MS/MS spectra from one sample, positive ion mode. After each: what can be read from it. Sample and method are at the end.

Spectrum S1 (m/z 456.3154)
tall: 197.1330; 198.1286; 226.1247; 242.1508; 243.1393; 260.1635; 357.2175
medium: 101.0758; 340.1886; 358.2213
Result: Ion formula probably C22H42N5O5+. This ion alone may not settle the call. Elutes at 2.3 min.
Peak assignments: 197.1330 C15H17+; 198.1286 C14H16N+; 226.1247 C15H16NO+; 242.1508 C11H20N3O3+; 243.1393 C16H19O2+; 340.1886 C16H26N3O5+

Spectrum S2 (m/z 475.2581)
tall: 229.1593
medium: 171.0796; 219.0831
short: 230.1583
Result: The ion is C24H35N4O6+. Likely class: Polypeptides. A better scan would help confirm this. Elutes at 2.4 min.
Peak assignments: 171.0796 C12H11O+; 229.1593 C16H21O+

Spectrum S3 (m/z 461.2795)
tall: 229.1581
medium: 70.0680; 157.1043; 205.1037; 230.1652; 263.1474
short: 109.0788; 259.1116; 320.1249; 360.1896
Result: C22H38N4NaO5+; most likely C22H38N4O5 as [M+Na]+. No structure assigned. This ion alone may not settle the call. Elutes at 2.4 min.
Peak assignments: 157.1043 C4H14N4NaO+; 205.1037 C8H14N4NaO+; 320.1249 C13H19N3NaO5+

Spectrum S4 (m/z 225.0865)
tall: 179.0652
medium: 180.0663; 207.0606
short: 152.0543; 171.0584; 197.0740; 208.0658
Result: Ion formula probably C13H10N3O+. What was isolated is the M+1 isotope of that ion. Elutes at 3.3 min.

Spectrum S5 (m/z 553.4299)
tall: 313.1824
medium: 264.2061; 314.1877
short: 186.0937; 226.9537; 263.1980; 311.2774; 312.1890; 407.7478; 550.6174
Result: Ion formula probably C34H58NaO4+. A better scan would help confirm this. Some main peaks are unassigned, so the spectrum may be mixed. Elutes at 7.6 min.

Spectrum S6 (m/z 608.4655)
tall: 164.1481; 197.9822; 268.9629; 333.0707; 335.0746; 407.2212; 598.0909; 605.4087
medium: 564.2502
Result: Ion formula probably C32H67NO7P+. Elutes at 7.9 min.

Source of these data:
Source: Pseudomonas aeruginosa
MS platform: microTOF LC
Study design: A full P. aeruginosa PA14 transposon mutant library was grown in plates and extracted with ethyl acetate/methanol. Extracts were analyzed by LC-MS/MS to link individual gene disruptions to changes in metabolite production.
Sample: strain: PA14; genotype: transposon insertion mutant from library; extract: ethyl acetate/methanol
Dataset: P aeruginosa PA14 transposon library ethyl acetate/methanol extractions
Tags: proteomics
MassIVE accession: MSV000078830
